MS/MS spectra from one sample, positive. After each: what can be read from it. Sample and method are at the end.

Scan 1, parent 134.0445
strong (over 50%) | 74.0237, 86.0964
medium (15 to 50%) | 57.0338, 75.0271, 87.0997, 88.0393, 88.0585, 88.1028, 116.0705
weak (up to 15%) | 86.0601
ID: Likely Aspartic acid, NC(CC(=O)O)C(=O)O (C4H7NO4, [M+H]+). The spectrum may be mixed. Eluted at 10.9 min. CE 40.

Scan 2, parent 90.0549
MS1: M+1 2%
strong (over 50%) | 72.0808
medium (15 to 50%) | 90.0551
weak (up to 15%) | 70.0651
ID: Ion formula C3H8NO2+; adduct and structure open. Much of the strong signal is not assigned to this ion. Eluted at 11.0 min. CE 40.

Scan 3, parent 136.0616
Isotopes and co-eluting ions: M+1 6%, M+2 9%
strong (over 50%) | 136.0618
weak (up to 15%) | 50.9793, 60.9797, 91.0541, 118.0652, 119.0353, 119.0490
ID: Ion formula C5H6N5+; adduct and structure open. May be an in-source fragment. Eluted at 11.1 min. CE 40.

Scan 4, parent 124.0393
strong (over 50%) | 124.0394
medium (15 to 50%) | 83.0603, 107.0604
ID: Ion formula probably C6H6NO2+. The spectrum may be mixed. Eluted at 11.1 min. CE 40.

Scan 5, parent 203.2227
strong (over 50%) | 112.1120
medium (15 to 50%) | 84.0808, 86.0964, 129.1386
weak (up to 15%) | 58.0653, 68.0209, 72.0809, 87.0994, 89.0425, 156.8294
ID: Ion formula C10H27N4+; adduct and structure open. Much of the strong signal is not assigned to this ion. The spectrum may be mixed. Eluted at 11.1 min. CE 40.

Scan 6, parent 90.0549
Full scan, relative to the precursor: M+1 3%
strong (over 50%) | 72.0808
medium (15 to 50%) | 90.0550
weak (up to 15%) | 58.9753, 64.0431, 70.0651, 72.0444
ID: Ion formula C3H8NO2+; adduct and structure open. Much of the strong signal is not assigned to this ion. Eluted at 11.2 min. CE 40.

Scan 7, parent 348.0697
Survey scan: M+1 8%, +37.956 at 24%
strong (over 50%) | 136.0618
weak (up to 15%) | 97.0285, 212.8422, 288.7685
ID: Tentatively adenosine 5'-monophosphate, Nc1ncnc2c1ncn2C1OC(COP(=O)(O)O)C(O)C1O or a related isomer (C10H14N5O7P, [M+H]+). Eluted at 11.2 min. CE 40.
Candidates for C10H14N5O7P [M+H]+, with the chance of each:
adenosine 5'-monophosphate, Nc1ncnc2c1ncn2C1OC(COP(=O)(O)O)C(O)C1O, p=0.48
2'-Adenylic acid, Nc1ncnc2c1ncn2C1OC(CO)C(O)C1OP(=O)(O)O, p=0.08
none of these, p=0.44
Peak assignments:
97.0285: C5H5O2+
136.0618: C5H6N5+

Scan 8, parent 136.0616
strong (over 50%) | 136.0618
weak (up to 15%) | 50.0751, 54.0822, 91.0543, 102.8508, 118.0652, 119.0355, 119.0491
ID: Ion formula C5H6N5+; adduct and structure open. May be an in-source fragment. Eluted at 11.3 min. CE 40.

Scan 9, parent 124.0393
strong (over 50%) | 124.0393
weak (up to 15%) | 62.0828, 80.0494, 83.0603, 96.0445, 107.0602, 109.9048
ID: Ion formula C6H6NO2+; adduct and structure open. The spectrum may be mixed. Eluted at 11.3 min. CE 40.

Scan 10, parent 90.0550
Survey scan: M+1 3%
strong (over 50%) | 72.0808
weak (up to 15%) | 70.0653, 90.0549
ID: Ion formula C3H8NO2+; adduct and structure open. Much of the strong signal is not assigned to this ion. Eluted at 11.4 min. CE 40.

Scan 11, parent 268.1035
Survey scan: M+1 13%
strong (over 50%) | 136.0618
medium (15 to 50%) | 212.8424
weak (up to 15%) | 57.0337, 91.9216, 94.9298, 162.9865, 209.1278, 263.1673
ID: [M+H]+ of C10H13N5O4; best candidate, uncertain: Adenosine, Nc1ncnc2c1ncn2C1OC(CO)C(O)C1O. Class: Purine nucleosides. Eluted at 11.4 min. CE 40.
Candidates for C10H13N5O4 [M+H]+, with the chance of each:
Adenosine, Nc1ncnc2c1ncn2C1OC(CO)C(O)C1O, p=0.53
2-(6-aminopurin-9-yl)-5-methoxyoxolane-3,4-diol, COC1OC(n2cnc3c(N)ncnc32)C(O)C1O, p=0.11
none of these, p=0.36
Peak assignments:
136.0618: C5H6N5+

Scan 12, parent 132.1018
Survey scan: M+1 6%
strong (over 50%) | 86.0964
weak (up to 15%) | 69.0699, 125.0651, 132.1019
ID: C6H14NO2+; most likely C6H13NO2 as [M+H]+. No structure assigned. Class: Carboxylic acids and derivatives. Eluted at 11.5 min. CE 40.
Candidates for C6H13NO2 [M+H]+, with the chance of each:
Leucine, CC(C)CC(N)C(=O)O, p=0.34
Isoleucine, CCC(C)C(N)C(=O)O, p=0.07
3-aminopentan-3-yl formate, CCC(N)(CC)OC=O, p=0.03
none of these, p=0.56
Peak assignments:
86.0964: C5H12N+ loss of CH2O2
132.1019: precursor

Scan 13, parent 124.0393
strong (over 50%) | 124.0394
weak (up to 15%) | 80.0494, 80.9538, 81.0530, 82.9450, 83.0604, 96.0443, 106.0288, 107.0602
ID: [M+H]+ of C6H5NO2; best candidate, uncertain: nicotinic acid, O=C(O)c1cccnc1. The spectrum may be mixed. Eluted at 11.5 min. CE 40.

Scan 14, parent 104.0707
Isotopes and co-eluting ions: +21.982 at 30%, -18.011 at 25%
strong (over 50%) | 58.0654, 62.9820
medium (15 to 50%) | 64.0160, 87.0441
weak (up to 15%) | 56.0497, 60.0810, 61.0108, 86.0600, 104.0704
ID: C4H10NO2+; most likely C4H9NO2 as [M+H]+. No structure assigned. Eluted at 11.5 min. CE 40.

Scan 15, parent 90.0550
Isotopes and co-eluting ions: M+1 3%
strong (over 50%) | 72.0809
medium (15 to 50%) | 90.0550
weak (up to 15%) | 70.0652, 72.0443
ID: Ion formula C3H8NO2+; adduct and structure open. Much of the strong signal is not assigned to this ion. Eluted at 11.6 min. CE 40.

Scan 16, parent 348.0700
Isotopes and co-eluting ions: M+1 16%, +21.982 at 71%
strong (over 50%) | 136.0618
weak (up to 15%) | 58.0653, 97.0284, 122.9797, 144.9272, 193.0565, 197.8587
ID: Likely adenosine 5'-monophosphate, Nc1ncnc2c1ncn2C1OC(COP(=O)(O)O)C(O)C1O (C10H14N5O7P, [M+H]+). Class: Purine nucleotides. Eluted at 11.6 min. CE 40.
Candidates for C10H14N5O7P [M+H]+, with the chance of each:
adenosine 5'-monophosphate, Nc1ncnc2c1ncn2C1OC(COP(=O)(O)O)C(O)C1O, p=0.76
2'-Adenylic acid, Nc1ncnc2c1ncn2C1OC(CO)C(O)C1OP(=O)(O)O, p=0.04
3'-AMP, Nc1ncnc2c1ncn2C1OC(CO)C(OP(=O)(O)O)C1O, p=0.03
none of these, p=0.17
Peak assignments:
97.0284: C5H5O2+
136.0618: C5H6N5+ protonated adenine

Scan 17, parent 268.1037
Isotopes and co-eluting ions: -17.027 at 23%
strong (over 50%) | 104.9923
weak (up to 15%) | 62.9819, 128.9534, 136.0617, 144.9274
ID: Likely Adenosine, Nc1ncnc2c1ncn2C1OC(CO)C(O)C1O or a close isomer (C10H13N5O4, [M+H]+). Eluted at 11.6 min. CE 40.
Candidates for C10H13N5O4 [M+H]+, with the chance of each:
Adenosine, Nc1ncnc2c1ncn2C1OC(CO)C(O)C1O, p=0.36
none of these, p=0.64
Peak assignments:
136.0617: C5H6N5+

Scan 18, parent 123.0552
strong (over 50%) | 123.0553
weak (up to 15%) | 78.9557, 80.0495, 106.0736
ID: C6H7N2O+; most likely C6H6N2O as [M+H]+. No structure assigned. The spectrum may be mixed. Eluted at 11.6 min. CE 40.
Candidates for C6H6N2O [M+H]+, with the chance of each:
Nicotinamide, NC(=O)c1cccnc1, p=0.48
Isonicotinamide, NC(=O)c1ccncc1, p=0.17
4H-pyrrolo[1,2-e][1,2,5]oxadiazine, C1=NOc2cccn2C1, p=0.09
none of these, p=0.26
Peak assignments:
80.0495: C5H6N+ loss of HNCO
123.0553: precursor

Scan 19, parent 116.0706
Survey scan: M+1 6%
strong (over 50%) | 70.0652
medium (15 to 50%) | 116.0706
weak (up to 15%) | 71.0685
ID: Likely Proline, O=C(O)C1CCCN1 or a close isomer (C5H9NO2, [M+H]+). Class: Carboxylic acids and derivatives. Eluted at 11.6 min. CE 40.
Candidates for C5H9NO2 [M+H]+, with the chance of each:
Proline, O=C(O)C1CCCN1, p=0.46
none of these, p=0.54
Peak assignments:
70.0652: C4H8N+ loss of CH2O2
116.0706: precursor

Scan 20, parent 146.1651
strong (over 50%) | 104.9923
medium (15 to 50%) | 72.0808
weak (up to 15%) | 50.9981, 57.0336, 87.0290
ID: Ion formula probably C7H20N3+. Much of the strong signal is not assigned to this ion. The spectrum may be mixed. Eluted at 11.6 min. CE 40.

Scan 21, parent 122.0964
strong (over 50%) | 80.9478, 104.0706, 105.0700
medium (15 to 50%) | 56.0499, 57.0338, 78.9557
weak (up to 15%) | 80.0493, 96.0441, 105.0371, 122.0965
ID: C8H12N+; most likely C8H11N as [M+H]+. No structure assigned. The spectrum may be mixed. Eluted at 11.6 min. CE 40.

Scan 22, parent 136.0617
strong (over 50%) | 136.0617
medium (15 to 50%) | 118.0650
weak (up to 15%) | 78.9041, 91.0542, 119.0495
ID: Ion formula probably C5H6N5+. The spectrum may be mixed. Eluted at 11.7 min. CE 40.

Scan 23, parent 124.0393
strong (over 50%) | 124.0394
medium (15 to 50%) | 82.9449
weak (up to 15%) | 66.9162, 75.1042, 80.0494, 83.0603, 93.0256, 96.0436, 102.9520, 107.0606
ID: Ion formula C6H6NO2+; adduct and structure open. The spectrum may be mixed. Eluted at 11.7 min. CE 40.

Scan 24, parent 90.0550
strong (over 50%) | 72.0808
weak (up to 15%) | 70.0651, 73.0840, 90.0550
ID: Ion formula C3H8NO2+; adduct and structure open. Much of the strong signal is not assigned to this ion. Eluted at 11.7 min. CE 40.

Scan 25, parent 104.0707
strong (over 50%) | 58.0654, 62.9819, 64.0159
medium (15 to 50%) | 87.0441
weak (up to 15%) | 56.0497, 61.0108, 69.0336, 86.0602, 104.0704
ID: C4H10NO2+; most likely C4H9NO2 as [M+H]+. No structure assigned. Much of the strong signal is not assigned to this ion. The spectrum may be mixed. Eluted at 11.8 min. CE 40.

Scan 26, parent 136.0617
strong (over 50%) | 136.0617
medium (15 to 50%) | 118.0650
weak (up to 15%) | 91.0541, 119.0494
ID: Ion formula probably C5H6N5+. The spectrum may be mixed. Eluted at 11.9 min. CE 40.

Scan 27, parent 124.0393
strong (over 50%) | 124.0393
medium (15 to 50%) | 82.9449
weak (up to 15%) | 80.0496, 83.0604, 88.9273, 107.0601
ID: Ion formula C6H6NO2+; adduct and structure open. The spectrum may be mixed. Eluted at 12.0 min. CE 40.

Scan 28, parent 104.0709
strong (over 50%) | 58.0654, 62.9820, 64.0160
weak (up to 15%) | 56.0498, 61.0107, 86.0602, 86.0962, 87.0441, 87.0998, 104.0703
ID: C4H10NO2+; most likely C4H9NO2 as [M+H]+. No structure assigned. Much of the strong signal is not assigned to this ion. The spectrum may be mixed. Eluted at 12.0 min. CE 40.

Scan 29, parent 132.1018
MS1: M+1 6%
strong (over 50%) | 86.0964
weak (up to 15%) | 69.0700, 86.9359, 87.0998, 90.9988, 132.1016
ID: C6H14NO2+; most likely C6H13NO2 as [M+H]+. No structure assigned. Class: Carboxylic acids and derivatives. Eluted at 12.0 min. CE 40.
Candidates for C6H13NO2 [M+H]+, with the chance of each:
Leucine, CC(C)CC(N)C(=O)O, p=0.36
Norleucine, CCCCC(N)C(=O)O, p=0.09
Isoleucine, CCC(C)C(N)C(=O)O, p=0.03
none of these, p=0.52
Peak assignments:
86.0964: C5H12N+ loss of CH2O2
132.1016: precursor

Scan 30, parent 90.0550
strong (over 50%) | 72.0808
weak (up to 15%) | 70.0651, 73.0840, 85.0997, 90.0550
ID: Ion formula C3H8NO2+; adduct and structure open. Much of the strong signal is not assigned to this ion. Eluted at 12.1 min. CE 40.

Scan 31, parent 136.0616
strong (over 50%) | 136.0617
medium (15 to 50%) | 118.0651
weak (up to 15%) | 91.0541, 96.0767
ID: Ion formula probably C5H6N5+. Eluted at 12.2 min. CE 40.

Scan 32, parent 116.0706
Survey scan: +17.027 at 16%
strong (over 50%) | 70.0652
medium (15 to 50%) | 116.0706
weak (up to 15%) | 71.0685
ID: Likely Proline, O=C(O)C1CCCN1 or a close isomer (C5H9NO2, [M+H]+). Class: Carboxylic acids and derivatives. Eluted at 12.2 min. CE 40.
Candidates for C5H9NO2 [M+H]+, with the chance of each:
Proline, O=C(O)C1CCCN1, p=0.46
none of these, p=0.54
Peak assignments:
70.0652: C4H8N+ loss of CH2O2
116.0706: precursor

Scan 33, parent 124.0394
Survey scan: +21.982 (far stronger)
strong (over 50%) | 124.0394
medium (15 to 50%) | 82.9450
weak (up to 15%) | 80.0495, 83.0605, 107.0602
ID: Ion formula C6H6NO2+; adduct and structure open. Eluted at 12.2 min. CE 40.

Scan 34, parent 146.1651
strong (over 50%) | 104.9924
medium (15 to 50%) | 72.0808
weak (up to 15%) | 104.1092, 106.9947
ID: Ion formula probably C7H20N3+. Much of the strong signal is not assigned to this ion. The spectrum may be mixed. Eluted at 12.2 min. CE 40.

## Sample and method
Species: Mus musculus
MS platform: Thermo Q Exactive Orbitrap
Sample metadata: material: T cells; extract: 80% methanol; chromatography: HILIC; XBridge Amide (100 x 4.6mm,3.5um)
